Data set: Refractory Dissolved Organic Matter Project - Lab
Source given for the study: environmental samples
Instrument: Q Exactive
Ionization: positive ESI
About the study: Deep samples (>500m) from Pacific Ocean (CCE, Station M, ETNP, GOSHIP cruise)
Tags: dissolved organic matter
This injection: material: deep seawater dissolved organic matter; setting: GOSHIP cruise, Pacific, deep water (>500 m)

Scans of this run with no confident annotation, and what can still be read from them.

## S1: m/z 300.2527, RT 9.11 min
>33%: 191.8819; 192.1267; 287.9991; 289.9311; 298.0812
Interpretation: Tentative composition C17H34NO3+.

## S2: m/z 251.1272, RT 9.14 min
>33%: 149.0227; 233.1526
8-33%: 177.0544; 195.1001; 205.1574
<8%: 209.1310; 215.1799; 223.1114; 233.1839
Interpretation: Tentative composition C14H19O4+.

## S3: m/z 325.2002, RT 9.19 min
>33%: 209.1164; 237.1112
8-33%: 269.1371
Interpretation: Likely formula C18H28O5 ([M+H]+, ion C18H29O5+).
Peak formulas, by exact mass: 269.1371 C14H21O5+ (loss of C4H8); 237.1112 C13H17O4+ (loss of C5H12O); 209.1164 C12H17O3+ (loss of C6H12O2)

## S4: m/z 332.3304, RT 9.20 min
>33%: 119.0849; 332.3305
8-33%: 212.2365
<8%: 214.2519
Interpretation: Likely dodecyl-[(4-ethylphenyl)methyl]-dimethylazanium, CCCCCCCCCCCC[N+](C)(C)Cc1ccc(CC)cc1 or a close isomer (C23H42N, [M]+). Class: Benzene and substituted derivatives.
Peak formulas, by exact mass: 332.3305 precursor; 214.2519 C14H32N+ (loss of C9H10); 212.2365 C14H30N+ (loss of C9H12); 119.0849 C9H11+
Ranked candidates for C23H42N [M]+: dodecyl-[(4-ethylphenyl)methyl]-dimethylazanium, CCCCCCCCCCCC[N+](C)(C)Cc1ccc(CC)cc1 72%; none of these 28%

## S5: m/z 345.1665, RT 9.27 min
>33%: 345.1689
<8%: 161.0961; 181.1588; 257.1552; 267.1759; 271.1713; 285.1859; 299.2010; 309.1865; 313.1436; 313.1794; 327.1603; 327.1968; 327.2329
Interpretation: Unknown.

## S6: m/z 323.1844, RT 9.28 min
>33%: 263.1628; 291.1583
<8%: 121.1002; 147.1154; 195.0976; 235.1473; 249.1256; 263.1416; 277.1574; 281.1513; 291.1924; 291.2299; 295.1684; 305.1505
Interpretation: Neutral losses: CH4O to 291.1583, C2H4O2 to 263.1628. Formula candidates: C18H27O5+ (score 0.69, explains 45%). Top candidate: [M+H]+ of C18H26O5. Assuming C18H27O5+: fragment formulas: 291.1583 C17H23O4+, 263.1628 C16H23O3+, 147.1154 C11H15+, 121.1002 C9H13+.

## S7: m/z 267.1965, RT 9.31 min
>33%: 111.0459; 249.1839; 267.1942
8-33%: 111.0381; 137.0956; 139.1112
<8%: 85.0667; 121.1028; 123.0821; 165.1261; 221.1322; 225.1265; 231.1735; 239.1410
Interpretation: Low-mass fragments fit 139.1112 C9H15O+, 137.0956 C9H13O+.

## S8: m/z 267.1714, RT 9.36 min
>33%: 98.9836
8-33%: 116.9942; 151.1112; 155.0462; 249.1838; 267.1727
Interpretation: [M+H]+ of C12H27O4P, probably Tributyl phosphate, CCCCOP(=O)(OCCCC)OCCCC. Class: Organic phosphoric acids and derivatives.
Peak formulas, by exact mass: 267.1727 precursor; 155.0462 C4H12O4P+ (loss of C8H16); 151.1112 C10H15O+ (loss of C2H13O3P); 98.9836 H4O4P+ (loss of C12H24)
Ranked candidates for C12H27O4P [M+H]+: Tributyl phosphate, CCCCOP(=O)(OCCCC)OCCCC 81%; none of these 19%

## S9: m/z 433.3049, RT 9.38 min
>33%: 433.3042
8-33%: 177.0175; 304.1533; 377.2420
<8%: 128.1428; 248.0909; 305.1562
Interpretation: Likely formula C25H40N2O4 ([M+H]+, ion C25H41N2O4+). Class: Benzene and substituted derivatives.
Peak formulas, by exact mass: 433.3042 precursor; 377.2420 C21H33N2O4+ (loss of C4H8); 304.1533 C17H22NO4+ (loss of C8H19N); 248.0909 C13H14NO4+ (loss of C12H27N); 177.0175 C9H5O4+; 128.1428 C8H18N+
Ranked candidates for C25H40N2O4 [M+H]+: CCCCN(CCCC)C(=O)c1cc(C(=O)O)cc(C(=O)N(CCCC)CCCC)c1 (in silico) 16%; none of these 84%

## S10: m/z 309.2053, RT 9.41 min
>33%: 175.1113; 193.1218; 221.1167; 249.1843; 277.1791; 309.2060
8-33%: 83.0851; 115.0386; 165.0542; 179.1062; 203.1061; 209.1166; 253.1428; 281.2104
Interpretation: Likely formula C18H28O4 ([M+H]+, ion C18H29O4+).
Peak formulas, by exact mass: 309.2060 precursor; 281.2104 C17H29O3+ (loss of CO); 277.1791 C17H25O3+ (loss of CH4O); 253.1428 C14H21O4+ (loss of C4H8); 249.1843 C16H25O2+ (loss of C2H4O2); 221.1167 C13H17O3+ (loss of C5H12O); 209.1166 C12H17O3+ (loss of C6H12O); 193.1218 C12H17O2+ (loss of C6H12O2); 179.1062 C11H15O2+ (loss of C7H14O2); 175.1113 C12H15O+ (loss of C6H14O3); 165.0542 C9H9O3+ (loss of C9H20O); 115.0386 C5H7O3+ (loss of C13H22O); 83.0851 C6H11+

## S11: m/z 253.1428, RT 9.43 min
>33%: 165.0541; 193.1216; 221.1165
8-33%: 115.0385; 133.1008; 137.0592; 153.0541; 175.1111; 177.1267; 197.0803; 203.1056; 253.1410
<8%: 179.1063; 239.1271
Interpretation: Likely formula C14H20O4 ([M+H]+, ion C14H21O4+).
Peak formulas, by exact mass: 253.1410 precursor; 239.1271 C13H19O4+ (loss of CH2); 221.1165 C13H17O3+ (loss of CH4O); 203.1056 C13H15O2+ (loss of CH6O2); 197.0803 C10H13O4+ (loss of C4H8); 193.1216 C12H17O2+ (loss of C2H4O2); 179.1063 C11H15O2+ (loss of C3H6O2); 177.1267 C12H17O+ (loss of C2H4O3); 175.1111 C12H15O+ (loss of C2H6O3); 165.0541 C9H9O3+ (loss of C5H12O); 153.0541 C8H9O3+ (loss of C6H12O); 137.0592 C8H9O2+ (loss of C6H12O2); 133.1008 C10H13+ (loss of C4H8O4); 115.0385 C5H7O3+ (loss of C9H14O)

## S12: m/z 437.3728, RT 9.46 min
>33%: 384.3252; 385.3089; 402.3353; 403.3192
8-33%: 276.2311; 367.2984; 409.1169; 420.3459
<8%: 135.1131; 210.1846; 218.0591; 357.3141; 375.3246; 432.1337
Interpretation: Neutral losses: H2O + NH3 to 402.3353. Formula candidates: C26H49N2O3+ (score 0.58, explains 48%). Top candidate: [M+H]+ of C26H48N2O3. Assuming C26H49N2O3+: main product ions: 420.3459 C26H46NO3+, 402.3353 C26H44NO2+, 384.3252 C26H42NO+, 375.3246 C25H43O2+, 357.3141 C25H41O+, 276.2311 C18H30NO+, 210.1846 C13H24NO+, 135.1131 C5H15N2O2+.

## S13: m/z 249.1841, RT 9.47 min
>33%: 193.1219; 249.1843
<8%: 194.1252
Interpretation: [M+H]+ of C16H24O2, probably 3',5'-Bis(tert-butyl)-4'-hydroxyacetophenone, CC(=O)c1cc(C(C)(C)C)c(O)c(C(C)(C)C)c1.
Peak formulas, by exact mass: 249.1843 precursor; 193.1219 C12H17O2+ (*c1cc(C(C)=O)cc(C(C)(C)C)c1O)
Ranked candidates for C16H24O2 [M+H]+: 3',5'-Bis(tert-butyl)-4'-hydroxyacetophenone, CC(=O)c1cc(C(C)(C)C)c(O)c(C(C)(C)C)c1 86%; 1-(3,5-dibutyl-4-hydroxyphenyl)ethanone, CCCCc1cc(C(C)=O)cc(CCCC)c1O 4%; none of these 10%

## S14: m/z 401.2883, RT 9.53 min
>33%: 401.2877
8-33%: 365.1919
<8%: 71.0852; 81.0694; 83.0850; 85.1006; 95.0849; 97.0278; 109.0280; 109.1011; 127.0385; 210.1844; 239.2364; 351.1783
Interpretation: Tentative composition C22H41O6+.
Peak formulas, by exact mass: 401.2877 precursor; 239.2364 C16H31O+ (loss of C6H10O5); 127.0385 C6H7O3+; 109.1011 C8H13+; 109.0280 C6H5O2+; 97.0278 C5H5O2+; 95.0849 C7H11+; 85.1006 C6H13+; 83.0850 C6H11+; 81.0694 C6H9+; 71.0852 C5H11+

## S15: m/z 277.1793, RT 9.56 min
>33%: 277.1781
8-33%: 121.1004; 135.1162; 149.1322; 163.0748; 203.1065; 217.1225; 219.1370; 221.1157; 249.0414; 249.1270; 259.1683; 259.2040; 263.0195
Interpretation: Likely formula C17H24O3 ([M+H]+, ion C17H25O3+).
Peak formulas, by exact mass: 277.1781 precursor; 259.1683 C17H23O2+ (loss of H2O); 221.1157 C13H17O3+ (loss of C4H8); 219.1370 C14H19O2+ (loss of C3H6O); 203.1065 C13H15O2+ (loss of C4H10O); 163.0748 C10H11O2+ (loss of C7H14O); 149.1322 C11H17+ (loss of C6H8O3); 135.1162 C10H15+ (loss of C7H10O3); 121.1004 C9H13+ (loss of C8H12O3)

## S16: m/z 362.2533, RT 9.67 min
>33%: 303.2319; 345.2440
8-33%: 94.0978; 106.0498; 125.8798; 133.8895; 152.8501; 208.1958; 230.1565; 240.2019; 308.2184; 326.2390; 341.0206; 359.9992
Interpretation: Tentative composition C18H36NO6+. Another ion of the same compound would help confirm this.

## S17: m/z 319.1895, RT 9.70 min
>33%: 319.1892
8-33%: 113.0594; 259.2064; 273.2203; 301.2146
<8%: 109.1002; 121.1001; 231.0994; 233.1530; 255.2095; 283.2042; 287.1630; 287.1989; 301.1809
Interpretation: Composition C19H27O4+; not identified further.

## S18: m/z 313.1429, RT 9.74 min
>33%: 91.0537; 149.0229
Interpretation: Likely Benzyl butyl phthalate, CCCCOC(=O)c1ccccc1C(=O)OCc1ccccc1 or a close isomer (C19H20O4, [M+H]+). Class: Benzene and substituted derivatives.
Peak formulas, by exact mass: 149.0229 C8H5O3+ (loss of C11H16O); 91.0537 C7H7+
Ranked candidates for C19H20O4 [M+H]+: Benzyl butyl phthalate, CCCCOC(=O)c1ccccc1C(=O)OCc1ccccc1 81%; none of these 19%

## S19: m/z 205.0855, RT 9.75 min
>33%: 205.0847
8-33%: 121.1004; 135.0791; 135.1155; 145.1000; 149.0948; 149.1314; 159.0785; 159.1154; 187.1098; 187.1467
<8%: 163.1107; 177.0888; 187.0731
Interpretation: Tentative composition C12H13O3+.

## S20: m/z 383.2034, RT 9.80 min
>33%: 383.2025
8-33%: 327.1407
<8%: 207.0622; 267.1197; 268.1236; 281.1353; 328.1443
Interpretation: [M+Na]+ of C18H32O7, probably Tributyl citrate, CCCCOC(=O)CC(O)(CC(=O)OCCCC)C(=O)OCCCC. Class: Carboxylic acids and derivatives.
Peak formulas, by exact mass: 383.2025 precursor; 327.1407 C14H24NaO7+ (loss of C4H8); 281.1353 C13H22NaO5+ (loss of C5H10O2); 267.1197 C12H20NaO5+ (loss of C6H12O2); 207.0622 C9H12NaO4+ (loss of C9H20O3)
Ranked candidates for C18H32O7 [M+Na]+: Tributyl citrate, CCCCOC(=O)CC(O)(CC(=O)OCCCC)C(=O)OCCCC 86%; tris(2-methylpropyl) 2-hydroxypropane-1,2,3-tricarboxylate, CC(C)COC(=O)CC(O)(CC(=O)OCC(C)C)C(=O)OCC(C)C 6%; none of these 8%

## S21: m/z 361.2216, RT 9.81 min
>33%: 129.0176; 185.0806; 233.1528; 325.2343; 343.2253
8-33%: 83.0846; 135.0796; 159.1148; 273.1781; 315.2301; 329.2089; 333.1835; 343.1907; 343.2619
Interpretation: Tentative composition C18H33O7+.
Peak formulas, by exact mass: 233.1528 C15H21O2+ (loss of C3H12O5); 185.0806 C9H13O4+ (loss of C9H20O3); 135.0796 C9H11O+; 129.0176 C5H5O4+; 83.0846 C6H11+

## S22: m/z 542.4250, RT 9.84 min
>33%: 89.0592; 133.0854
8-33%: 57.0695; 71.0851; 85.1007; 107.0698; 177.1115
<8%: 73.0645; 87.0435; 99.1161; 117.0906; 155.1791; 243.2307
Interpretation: [M+NH4]+ of C27H56O9; a weak lead is CCCCCCCCCCCOCCOCCOCCOCCOCCOCCOCCOCCO or something close to it. Class: Organooxygen compounds.
Peak formulas, by exact mass: 243.2307 C15H31O2+; 177.1115 C8H17O4+; 155.1791 C11H23+; 133.0854 C6H13O3+; 117.0906 C6H13O2+; 107.0698 C4H11O3+; 99.1161 C7H15+; 89.0592 C4H9O2+; 87.0435 C4H7O2+; 85.1007 C6H13+; 73.0645 C4H9O+; 71.0851 C5H11+; 57.0695 C4H9+
Ranked candidates for C27H56O9 [M+NH4]+: CCCCCCCCCCCOCCOCCOCCOCCOCCOCCOCCOCCO 60%; none of these 40%

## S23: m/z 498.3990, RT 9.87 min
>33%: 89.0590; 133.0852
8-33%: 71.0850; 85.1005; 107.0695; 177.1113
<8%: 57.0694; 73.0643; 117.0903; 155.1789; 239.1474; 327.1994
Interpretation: [M+NH4]+ of C25H52O8; a weak lead is CCCCCCCCCCCOCCOCCOCCOCCOCCOCCOCCO or something close to it. Class: Organooxygen compounds.
Peak formulas, by exact mass: 327.1994 C14H31O8+ (loss of C11H25N); 239.1474 C10H23O6+; 177.1113 C8H17O4+; 155.1789 C11H23+; 133.0852 C6H13O3+; 117.0903 C6H13O2+; 107.0695 C4H11O3+; 89.0590 C4H9O2+; 85.1005 C6H13+; 73.0643 C4H9O+; 71.0850 C5H11+; 57.0694 C4H9+
Ranked candidates for C25H52O8 [M+NH4]+: CCCCCCCCCCCOCCOCCOCCOCCOCCOCCOCCO 54%; none of these 46%

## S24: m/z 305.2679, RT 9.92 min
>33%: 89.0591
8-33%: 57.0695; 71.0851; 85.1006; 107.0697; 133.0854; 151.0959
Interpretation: Likely 2-[2-(2-undecoxyethoxy)ethoxy]ethanol, CCCCCCCCCCCOCCOCCOCCO or a close isomer (C17H36O4, [M+H]+). Class: Organooxygen compounds.
Peak formulas, by exact mass: 151.0959 C6H15O4+ (loss of C11H22); 107.0697 C4H11O3+ (loss of C13H26O); 85.1006 C6H13+; 71.0851 C5H11+; 57.0695 C4H9+
Ranked candidates for C17H36O4 [M+H]+: 2-[2-(2-undecoxyethoxy)ethoxy]ethanol, CCCCCCCCCCCOCCOCCOCCO 71%; 2-[2-[2-(2-methyldecoxy)ethoxy]ethoxy]ethanol, CCCCCCCCC(C)COCCOCCOCCO 4%; none of these 25%

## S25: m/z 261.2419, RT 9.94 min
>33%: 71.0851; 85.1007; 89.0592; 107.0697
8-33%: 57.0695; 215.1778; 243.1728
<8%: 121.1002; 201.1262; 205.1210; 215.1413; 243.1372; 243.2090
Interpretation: Likely 2-(2-undecoxyethoxy)ethanol, CCCCCCCCCCCOCCOCCO or a close isomer (C15H32O3, [M+H]+). Class: Organooxygen compounds.
Peak formulas, by exact mass: 121.1002 C9H13+ (loss of C6H20O3); 107.0697 C4H11O3+ (loss of C11H22); 85.1007 C6H13+ (loss of C9H20O3); 71.0851 C5H11+ (loss of C10H22O3); 57.0695 C4H9+
Ranked candidates for C15H32O3 [M+H]+: 2-(2-undecoxyethoxy)ethanol, CCCCCCCCCCCOCCOCCO 72%; none of these 28%

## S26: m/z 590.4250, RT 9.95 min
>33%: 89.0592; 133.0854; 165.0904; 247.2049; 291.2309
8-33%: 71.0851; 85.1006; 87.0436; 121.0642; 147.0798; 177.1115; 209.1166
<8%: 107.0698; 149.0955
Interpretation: [M+NH4]+ of C31H56O9; a weak lead is CCCCCCCCCc1ccc(OCCOCCOCCOCCOCCOCCOCCOCCO)cc1 or something close to it. Class: Phenol ethers.
Peak formulas, by exact mass: 291.2309 C19H31O2+; 247.2049 C17H27O+; 209.1166 C12H17O3+; 165.0904 C10H13O2+; 149.0955 C10H13O+; 147.0798 C10H11O+; 121.0642 C8H9O+; 107.0698 C4H11O3+; 87.0436 C4H7O2+; 85.1006 C6H13+; 71.0851 C5H11+
Ranked candidates for C31H56O9 [M+NH4]+: CCCCCCCCCc1ccc(OCCOCCOCCOCCOCCOCCOCCOCCO)cc1 30%; CCCCCCC(C)(C)c1ccc(OCCOCCOCCOCCOCCOCCOCCOCCO)cc1 20%; none of these 50%

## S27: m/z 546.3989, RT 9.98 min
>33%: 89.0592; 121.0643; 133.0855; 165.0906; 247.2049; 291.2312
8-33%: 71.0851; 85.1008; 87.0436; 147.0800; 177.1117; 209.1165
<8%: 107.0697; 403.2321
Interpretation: [M+NH4]+ of C29H52O8; a weak lead is CCCCCCCCCc1ccc(OCCOCCOCCOCCOCCOCCOCCO)cc1 or something close to it. Class: Benzene and substituted derivatives.
Peak formulas, by exact mass: 403.2321 C20H35O8+ (loss of C9H21N); 291.2312 C19H31O2+; 247.2049 C17H27O+; 209.1165 C12H17O3+; 165.0906 C10H13O2+; 147.0800 C10H11O+; 121.0643 C8H9O+; 107.0697 C4H11O3+; 87.0436 C4H7O2+; 85.1008 C6H13+; 71.0851 C5H11+
Ranked candidates for C29H52O8 [M+NH4]+: CCCCCCCCCc1ccc(OCCOCCOCCOCCOCCOCCOCCO)cc1 22%; CCCCCCC(C)(C)c1ccc(OCCOCCOCCOCCOCCOCCOCCO)cc1 18%; none of these 60%

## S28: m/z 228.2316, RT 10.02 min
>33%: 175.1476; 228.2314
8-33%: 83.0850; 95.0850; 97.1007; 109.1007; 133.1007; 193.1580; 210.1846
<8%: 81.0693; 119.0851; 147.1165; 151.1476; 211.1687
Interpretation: Composition C14H30NO+; not identified further. A better scan would help confirm this.

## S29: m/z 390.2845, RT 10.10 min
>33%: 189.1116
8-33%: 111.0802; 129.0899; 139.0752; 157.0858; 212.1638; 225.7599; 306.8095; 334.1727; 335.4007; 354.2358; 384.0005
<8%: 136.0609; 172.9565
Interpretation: Low-mass fragments fit 157.0858 C8H13O3+, 139.0752 C8H11O2+, 136.0609 C5H6N5+, 111.0802 C7H11O+. Formula candidates: C20H40NO6+ (score 0.45, explains 44%).
